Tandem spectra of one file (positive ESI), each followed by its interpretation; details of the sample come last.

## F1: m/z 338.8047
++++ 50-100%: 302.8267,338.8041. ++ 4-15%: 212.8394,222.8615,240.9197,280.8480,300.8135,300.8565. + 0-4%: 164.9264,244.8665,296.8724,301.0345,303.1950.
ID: Likely inorganic or metal-containing ion. (p = 0.80). Elutes at 1.3 min.

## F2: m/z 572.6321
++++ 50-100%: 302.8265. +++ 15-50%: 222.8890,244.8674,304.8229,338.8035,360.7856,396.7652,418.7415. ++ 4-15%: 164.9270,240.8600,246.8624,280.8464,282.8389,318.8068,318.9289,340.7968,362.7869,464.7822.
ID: Likely inorganic or metal-containing ion. (p = 0.80). Elutes at 1.3 min.

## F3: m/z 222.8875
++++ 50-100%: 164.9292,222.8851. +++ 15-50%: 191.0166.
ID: Likely inorganic or metal-containing ion. This scan alone may not settle the call. (p = 0.78). Elutes at 1.7 min.

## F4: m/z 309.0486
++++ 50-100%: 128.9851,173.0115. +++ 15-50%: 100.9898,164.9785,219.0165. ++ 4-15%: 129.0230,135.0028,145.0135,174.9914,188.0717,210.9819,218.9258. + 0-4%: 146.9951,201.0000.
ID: Tentative formulas, best first: C9H14N2O8P+ 0.27. Losses from the precursor: C6H12O6 to 128.9851. Elutes at 1.9 min.

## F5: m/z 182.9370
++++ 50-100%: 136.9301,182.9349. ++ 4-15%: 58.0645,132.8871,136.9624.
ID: Ion formula probably C5H2ClNaO2P+. This scan alone may not settle the call. (p = 0.84). Elutes at 1.8 min.

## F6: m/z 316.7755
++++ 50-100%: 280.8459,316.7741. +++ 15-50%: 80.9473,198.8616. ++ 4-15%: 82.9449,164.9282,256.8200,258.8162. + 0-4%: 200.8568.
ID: Likely inorganic or metal-containing ion. (p = 0.80). Elutes at 1.3 min.

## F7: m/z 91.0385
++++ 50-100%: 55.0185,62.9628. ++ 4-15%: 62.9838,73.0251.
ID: The ion is C3H7O3+. This scan alone may not settle the call. Much of the strong signal is not assigned to this ion. Elutes at 1.9 min.

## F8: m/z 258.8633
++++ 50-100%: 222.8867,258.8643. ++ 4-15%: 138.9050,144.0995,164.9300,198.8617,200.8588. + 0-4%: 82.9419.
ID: Likely inorganic or metal-containing ion. (p = 0.80). Elutes at 1.4 min.

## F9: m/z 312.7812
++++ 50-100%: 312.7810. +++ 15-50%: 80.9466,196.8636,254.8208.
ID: Reads as salt cluster ion (Cl5Na6+). (p = 0.91). Elutes at 1.2 min.

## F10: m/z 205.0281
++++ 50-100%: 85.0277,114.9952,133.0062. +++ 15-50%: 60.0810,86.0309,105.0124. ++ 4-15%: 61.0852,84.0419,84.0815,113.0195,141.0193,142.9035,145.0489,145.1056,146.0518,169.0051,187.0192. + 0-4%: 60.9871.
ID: Tentative formulas, best first: C6H9N2O4S+ 0.70. Top candidate: [M+H]+ of C6H8N2O4S. Assuming C6H9N2O4S+: fragment formulas: 169.0051 C6H5N2O2S+, 145.0489 C6H9O4+, 133.0062 C3H5N2O2S+, 114.9952 C3H3N2OS+, 105.0124 C2H5N2OS+, 85.0277 C4H5O2+. Losses from the precursor: 2 H2O to 169.0051. Elutes at 1.9 min.

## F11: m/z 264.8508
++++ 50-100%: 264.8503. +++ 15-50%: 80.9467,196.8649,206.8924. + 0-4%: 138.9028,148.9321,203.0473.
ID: Likely inorganic or metal-containing ion. (p = 0.80). Elutes at 1.3 min.

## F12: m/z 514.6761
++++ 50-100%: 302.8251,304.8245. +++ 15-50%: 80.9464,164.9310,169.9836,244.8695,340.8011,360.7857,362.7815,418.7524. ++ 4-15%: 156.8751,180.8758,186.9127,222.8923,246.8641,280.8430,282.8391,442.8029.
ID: Likely inorganic or metal-containing ion. (p = 0.80). Elutes at 1.3 min.

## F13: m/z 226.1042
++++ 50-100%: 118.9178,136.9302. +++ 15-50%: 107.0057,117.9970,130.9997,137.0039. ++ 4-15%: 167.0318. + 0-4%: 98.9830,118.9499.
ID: The ion is C9H17NNaO4+. Another ion of the same compound would help confirm this. Much of the strong signal is not assigned to this ion. Elutes at 1.9 min.

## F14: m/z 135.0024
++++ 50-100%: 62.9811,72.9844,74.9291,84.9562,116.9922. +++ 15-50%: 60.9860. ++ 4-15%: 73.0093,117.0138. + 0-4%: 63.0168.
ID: Ion formula probably C4H8OPS+. This scan alone may not settle the call. Much of the strong signal is not assigned to this ion. Elutes at 1.8 min.

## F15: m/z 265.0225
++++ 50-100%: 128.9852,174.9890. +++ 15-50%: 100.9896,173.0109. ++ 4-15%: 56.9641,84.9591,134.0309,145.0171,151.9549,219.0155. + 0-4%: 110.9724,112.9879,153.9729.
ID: Reads as calcium adduct ion (CaC7H13O8+). (p = 0.84). Elutes at 1.9 min.

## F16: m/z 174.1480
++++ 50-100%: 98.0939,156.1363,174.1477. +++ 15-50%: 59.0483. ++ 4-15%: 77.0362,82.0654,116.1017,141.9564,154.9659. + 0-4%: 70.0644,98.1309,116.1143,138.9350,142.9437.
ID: The ion is C9H20NO2+. This scan alone may not settle the call. Elutes at 1.8 min.

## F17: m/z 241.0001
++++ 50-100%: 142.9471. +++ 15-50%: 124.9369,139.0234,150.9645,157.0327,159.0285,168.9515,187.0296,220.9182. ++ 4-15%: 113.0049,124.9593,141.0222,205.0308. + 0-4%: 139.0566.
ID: Likely inorganic or metal-containing ion. (p = 0.80). Elutes at 1.9 min.

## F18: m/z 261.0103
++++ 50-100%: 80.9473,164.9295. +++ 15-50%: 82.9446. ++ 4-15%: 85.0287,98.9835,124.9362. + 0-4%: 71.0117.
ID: Likely inorganic or metal-containing ion. (p = 0.80). Elutes at 1.3 min.

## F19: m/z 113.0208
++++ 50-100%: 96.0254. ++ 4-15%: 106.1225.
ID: Ion formula probably C3H6NaO3+. This scan alone may not settle the call. Much of the strong signal is not assigned to this ion. Elutes at 1.8 min.

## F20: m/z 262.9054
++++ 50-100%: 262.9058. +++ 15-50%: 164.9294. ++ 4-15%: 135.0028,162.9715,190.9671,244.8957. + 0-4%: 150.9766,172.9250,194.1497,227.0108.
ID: Likely inorganic or metal-containing ion. This scan alone may not settle the call. (p = 0.76). Elutes at 1.9 min.

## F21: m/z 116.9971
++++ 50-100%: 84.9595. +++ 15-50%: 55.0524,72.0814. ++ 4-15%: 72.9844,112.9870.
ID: The ion is C2H6NaO2S+. Another ion of the same compound would help confirm this. Much of the strong signal is not assigned to this ion. Elutes at 1.7 min.

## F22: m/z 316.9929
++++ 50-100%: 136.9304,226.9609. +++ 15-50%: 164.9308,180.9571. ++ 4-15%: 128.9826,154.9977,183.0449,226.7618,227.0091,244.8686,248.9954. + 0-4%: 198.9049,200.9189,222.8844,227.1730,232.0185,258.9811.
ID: Likely inorganic or metal-containing ion. (p = 0.80). Elutes at 1.9 min.

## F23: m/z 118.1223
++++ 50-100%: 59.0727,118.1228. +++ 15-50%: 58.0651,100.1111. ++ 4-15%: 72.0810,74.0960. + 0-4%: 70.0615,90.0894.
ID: [M+H]+ of C6H15NO, probably N,N-Diethylethanolamine, CCN(CC)CCO. Class: Organonitrogen compounds. (p = 0.85). Elutes at 1.5 min.
Peaks: 58.0651 C3H8N+ (C3H8O lost); 72.0810 C4H10N+ (C2H6O lost); 74.0960 C4H12N+ (C2H4O lost); 100.1111 C6H14N+ (H2O lost); 118.1228 precursor
Candidates for C6H15NO [M+H]+, with the chance of each: N,N-Diethylethanolamine, CCN(CC)CCO, p=0.85; none of these, p=0.15

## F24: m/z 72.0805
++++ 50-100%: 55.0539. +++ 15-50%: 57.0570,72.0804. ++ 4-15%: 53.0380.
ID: The ion is C4H10N+. This scan alone may not settle the call. (p = 0.98). Elutes at 1.6 min.
Peaks: 55.0539 C4H7+ (NH3 lost); 72.0804 precursor

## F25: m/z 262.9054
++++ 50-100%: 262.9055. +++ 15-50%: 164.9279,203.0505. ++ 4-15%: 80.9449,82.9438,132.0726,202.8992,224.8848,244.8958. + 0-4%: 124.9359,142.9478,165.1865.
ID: Likely inorganic or metal-containing ion. (p = 0.80). Elutes at 1.3 min.

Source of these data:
Species: Mus musculus
Mass spectrometer: 6545 Q-TOF LC/MS
Preparation in this study: BALF extracted with chloroform-methanol-water (1:3:1); LC-MS/MS on Agilent 6545 Q-TOF, Poroshell 120 SB-C18 column (2.1x100 mm, 2.7 um), positive mode.
Sample: extract: chloroform-methanol-water (1:3:1); treatment: LPS-induced ARDS, no EV; health: ARDS model; material: bronchoalveolar lavage fluid; latitude and longitude as deposited: 40.00 N, 83.02 W
Title: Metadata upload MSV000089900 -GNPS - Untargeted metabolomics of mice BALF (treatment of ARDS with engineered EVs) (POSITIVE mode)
